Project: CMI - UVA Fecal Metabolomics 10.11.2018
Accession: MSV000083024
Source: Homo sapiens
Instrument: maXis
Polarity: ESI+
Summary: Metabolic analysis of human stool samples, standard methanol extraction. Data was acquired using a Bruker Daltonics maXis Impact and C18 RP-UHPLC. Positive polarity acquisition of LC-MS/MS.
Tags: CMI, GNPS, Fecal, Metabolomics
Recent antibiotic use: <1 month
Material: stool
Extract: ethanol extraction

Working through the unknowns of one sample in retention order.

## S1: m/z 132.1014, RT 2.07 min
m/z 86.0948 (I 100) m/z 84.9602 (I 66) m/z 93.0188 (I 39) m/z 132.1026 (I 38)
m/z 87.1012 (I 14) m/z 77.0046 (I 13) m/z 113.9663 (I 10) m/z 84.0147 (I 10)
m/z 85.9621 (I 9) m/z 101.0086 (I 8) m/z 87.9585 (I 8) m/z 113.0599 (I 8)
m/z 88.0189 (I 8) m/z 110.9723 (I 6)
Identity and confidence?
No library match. No confident formula. Neutral losses: CH2O2 to 86.0948.

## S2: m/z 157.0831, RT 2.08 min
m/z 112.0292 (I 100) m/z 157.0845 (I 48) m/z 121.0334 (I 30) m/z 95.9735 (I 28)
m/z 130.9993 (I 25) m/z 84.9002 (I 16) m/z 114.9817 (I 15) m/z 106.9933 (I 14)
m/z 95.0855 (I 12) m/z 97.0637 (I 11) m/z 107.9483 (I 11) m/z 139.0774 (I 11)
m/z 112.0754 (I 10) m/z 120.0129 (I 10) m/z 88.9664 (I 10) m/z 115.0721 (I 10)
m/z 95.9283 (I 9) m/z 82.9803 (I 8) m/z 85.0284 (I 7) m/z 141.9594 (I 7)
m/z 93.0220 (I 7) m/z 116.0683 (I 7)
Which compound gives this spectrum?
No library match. No confident formula. By mass alone: 112.0754 C6H10NO+, 85.0284 C4H5O2+.

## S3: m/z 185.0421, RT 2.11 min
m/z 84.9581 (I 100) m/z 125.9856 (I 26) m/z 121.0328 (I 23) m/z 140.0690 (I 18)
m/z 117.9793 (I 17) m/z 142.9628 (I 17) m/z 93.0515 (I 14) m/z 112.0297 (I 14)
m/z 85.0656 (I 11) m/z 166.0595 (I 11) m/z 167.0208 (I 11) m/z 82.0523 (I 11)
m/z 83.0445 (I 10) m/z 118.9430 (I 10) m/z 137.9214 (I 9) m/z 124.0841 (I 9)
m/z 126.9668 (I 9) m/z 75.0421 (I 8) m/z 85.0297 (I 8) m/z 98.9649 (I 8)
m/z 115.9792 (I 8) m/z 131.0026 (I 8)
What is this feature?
Best ion formula, uncertain: C6H10NaO5+. The call may need more than this one scan. Some main peaks are unassigned, so the spectrum may be mixed.

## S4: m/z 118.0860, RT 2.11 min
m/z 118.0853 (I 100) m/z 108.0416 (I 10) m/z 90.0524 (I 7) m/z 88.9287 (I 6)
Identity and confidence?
Best ion formula, uncertain: C5H12NO2+. A better scan would help confirm this.

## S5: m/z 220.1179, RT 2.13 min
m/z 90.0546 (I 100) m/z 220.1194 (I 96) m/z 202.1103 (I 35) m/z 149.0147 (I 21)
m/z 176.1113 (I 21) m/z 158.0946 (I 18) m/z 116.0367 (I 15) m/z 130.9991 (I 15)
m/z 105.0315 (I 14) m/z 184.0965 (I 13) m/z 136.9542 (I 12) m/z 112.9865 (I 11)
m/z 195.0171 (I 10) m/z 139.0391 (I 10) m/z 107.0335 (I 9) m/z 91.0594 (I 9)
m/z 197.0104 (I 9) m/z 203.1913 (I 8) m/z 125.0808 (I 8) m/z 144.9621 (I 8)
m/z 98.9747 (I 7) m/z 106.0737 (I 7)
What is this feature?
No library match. No confident formula. Neutral losses: 2 H2O to 184.0965. By mass alone: 107.0335 C3H7O4+, 90.0546 C3H8NO2+.

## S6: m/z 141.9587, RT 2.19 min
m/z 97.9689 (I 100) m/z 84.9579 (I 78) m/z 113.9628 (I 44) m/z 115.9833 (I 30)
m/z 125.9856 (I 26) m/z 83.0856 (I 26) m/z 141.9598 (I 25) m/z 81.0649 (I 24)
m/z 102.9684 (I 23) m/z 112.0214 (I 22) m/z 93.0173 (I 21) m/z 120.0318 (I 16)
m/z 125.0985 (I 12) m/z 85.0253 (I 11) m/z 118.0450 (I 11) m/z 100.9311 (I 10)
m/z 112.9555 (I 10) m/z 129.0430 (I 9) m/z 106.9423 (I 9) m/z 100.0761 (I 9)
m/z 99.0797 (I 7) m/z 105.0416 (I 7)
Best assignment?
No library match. No confident formula. Neutral losses: CO to 113.9628, CO2 to 97.9689.

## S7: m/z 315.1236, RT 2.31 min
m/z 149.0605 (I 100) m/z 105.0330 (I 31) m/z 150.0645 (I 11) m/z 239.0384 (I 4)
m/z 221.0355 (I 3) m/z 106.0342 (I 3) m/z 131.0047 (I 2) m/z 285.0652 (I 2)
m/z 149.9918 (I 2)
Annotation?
Likely Diethylene glycol dibenzoate, O=C(OCCOCCOC(=O)c1ccccc1)c1ccccc1 (C18H18O5, [M+H]+). A better scan would help confirm this.
Possible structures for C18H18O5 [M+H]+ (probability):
- Diethylene glycol dibenzoate, O=C(OCCOCCOC(=O)c1ccccc1)c1ccccc1 0.87
- other 0.13
Assigned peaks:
- 105.0330 = C7H5O+ benzoyl
- 149.0605 = C9H9O2+ (*CCOC(=O)c1ccccc1)

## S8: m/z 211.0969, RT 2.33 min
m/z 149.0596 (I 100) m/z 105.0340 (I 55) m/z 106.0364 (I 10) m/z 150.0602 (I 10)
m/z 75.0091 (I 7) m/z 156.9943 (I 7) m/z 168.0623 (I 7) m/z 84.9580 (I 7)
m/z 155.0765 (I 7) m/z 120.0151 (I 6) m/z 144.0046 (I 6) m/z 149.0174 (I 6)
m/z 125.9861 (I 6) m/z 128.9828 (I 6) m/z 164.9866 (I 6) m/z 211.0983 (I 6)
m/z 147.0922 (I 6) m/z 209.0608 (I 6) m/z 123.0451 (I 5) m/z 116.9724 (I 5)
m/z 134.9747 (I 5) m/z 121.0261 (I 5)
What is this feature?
Likely 2-(2-Hydroxyethoxy)ethyl benzoate, O=C(OCCOCCO)c1ccccc1 (C11H14O4, [M+H]+). Class: Benzene and substituted derivatives. A better scan would help confirm this.
Possible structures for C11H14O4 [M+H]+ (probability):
- 2-(2-Hydroxyethoxy)ethyl benzoate, O=C(OCCOCCO)c1ccccc1 0.77
- other 0.23
Assigned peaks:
- 105.0340 = C7H5O+ benzoyl
- 149.0596 = C9H9O2+ (*CCOC(=O)c1ccccc1)
- 211.0983 = precursor

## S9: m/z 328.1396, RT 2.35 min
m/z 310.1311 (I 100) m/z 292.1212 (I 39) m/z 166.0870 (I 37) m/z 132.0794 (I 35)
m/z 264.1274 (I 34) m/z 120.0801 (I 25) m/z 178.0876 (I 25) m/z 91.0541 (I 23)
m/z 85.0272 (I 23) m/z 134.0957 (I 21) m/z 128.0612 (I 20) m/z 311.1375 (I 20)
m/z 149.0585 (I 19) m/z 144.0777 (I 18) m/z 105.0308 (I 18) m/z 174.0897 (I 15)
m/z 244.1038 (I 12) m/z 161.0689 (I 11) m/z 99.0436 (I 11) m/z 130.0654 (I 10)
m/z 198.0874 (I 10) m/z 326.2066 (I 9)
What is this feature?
Ion C15H22NO7+, likely [M+H]+ of C15H21NO7; structure open.

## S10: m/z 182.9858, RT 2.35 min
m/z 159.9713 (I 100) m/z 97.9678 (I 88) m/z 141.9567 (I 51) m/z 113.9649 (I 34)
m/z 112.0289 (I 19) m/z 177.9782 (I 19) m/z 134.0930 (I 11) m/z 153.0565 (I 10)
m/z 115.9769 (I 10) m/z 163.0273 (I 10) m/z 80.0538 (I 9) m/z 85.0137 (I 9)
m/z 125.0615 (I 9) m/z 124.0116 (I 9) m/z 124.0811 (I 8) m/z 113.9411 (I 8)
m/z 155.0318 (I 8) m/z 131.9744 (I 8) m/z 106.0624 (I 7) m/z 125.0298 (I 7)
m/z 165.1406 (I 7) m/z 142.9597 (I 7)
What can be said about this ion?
Reads as inorganic or metal-containing ion.

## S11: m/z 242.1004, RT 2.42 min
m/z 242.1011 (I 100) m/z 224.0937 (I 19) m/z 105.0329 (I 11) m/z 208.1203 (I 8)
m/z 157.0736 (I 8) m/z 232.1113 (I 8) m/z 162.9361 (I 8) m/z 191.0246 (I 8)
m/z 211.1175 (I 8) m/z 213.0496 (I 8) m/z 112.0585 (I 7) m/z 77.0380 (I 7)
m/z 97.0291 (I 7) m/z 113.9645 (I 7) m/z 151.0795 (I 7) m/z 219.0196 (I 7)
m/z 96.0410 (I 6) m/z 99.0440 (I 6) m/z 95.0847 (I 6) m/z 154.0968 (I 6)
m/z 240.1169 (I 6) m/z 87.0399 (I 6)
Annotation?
Ion formula C9H17NNaO5+; adduct and structure open. This ion alone may not settle the call.

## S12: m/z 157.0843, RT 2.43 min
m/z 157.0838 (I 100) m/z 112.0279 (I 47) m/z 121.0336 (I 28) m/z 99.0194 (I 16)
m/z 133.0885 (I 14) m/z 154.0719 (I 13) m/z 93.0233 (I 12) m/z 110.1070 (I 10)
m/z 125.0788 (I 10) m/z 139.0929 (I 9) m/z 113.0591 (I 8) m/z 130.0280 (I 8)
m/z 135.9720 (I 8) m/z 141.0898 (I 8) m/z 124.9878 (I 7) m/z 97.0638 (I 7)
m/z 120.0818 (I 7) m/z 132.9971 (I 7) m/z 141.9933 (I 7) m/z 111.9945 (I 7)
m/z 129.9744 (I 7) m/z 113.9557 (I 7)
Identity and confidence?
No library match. No confident formula. Neutral losses: C2H4O2 to 97.0638. By mass alone: 99.0194 C3H3N2O2+.

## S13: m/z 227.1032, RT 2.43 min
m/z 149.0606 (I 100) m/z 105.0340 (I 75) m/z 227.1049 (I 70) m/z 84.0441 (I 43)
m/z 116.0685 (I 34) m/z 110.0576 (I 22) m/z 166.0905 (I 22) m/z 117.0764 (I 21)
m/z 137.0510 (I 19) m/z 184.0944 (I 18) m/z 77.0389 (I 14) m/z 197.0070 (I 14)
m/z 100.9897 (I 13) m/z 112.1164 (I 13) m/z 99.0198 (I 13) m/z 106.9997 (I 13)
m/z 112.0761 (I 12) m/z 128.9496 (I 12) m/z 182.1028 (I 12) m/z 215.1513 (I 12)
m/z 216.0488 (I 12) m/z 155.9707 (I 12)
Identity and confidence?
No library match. No confident formula. By mass alone: 112.0761 C6H10NO+, 84.0441 C4H6NO+, 77.0389 C6H5+.

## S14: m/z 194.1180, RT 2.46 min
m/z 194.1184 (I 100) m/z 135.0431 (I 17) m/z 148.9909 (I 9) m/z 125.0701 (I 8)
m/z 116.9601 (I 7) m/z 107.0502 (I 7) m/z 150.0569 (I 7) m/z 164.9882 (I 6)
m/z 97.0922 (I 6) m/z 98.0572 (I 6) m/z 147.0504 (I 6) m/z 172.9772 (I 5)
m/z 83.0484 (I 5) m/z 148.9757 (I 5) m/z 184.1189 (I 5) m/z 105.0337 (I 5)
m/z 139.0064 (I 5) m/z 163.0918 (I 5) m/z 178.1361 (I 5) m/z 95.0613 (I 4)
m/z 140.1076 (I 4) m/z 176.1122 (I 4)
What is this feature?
Ion C11H16NO2+, likely [M+H]+ of C11H15NO2; structure open.

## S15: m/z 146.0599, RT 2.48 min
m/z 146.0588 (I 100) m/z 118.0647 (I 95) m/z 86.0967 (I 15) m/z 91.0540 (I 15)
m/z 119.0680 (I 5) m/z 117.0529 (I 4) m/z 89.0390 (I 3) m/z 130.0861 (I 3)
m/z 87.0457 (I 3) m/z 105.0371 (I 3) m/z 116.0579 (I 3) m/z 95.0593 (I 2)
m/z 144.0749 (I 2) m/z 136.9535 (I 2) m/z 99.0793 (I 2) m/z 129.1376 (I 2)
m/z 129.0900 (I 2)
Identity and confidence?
Ion formula C9H8NO+; adduct and structure open. Class: Indoles and derivatives. A better scan would help confirm this.
Assigned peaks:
- 91.0540 = C7H7+ (C2HNO lost)
- 118.0647 = C8H8N+ (CO lost)
- 146.0588 = precursor
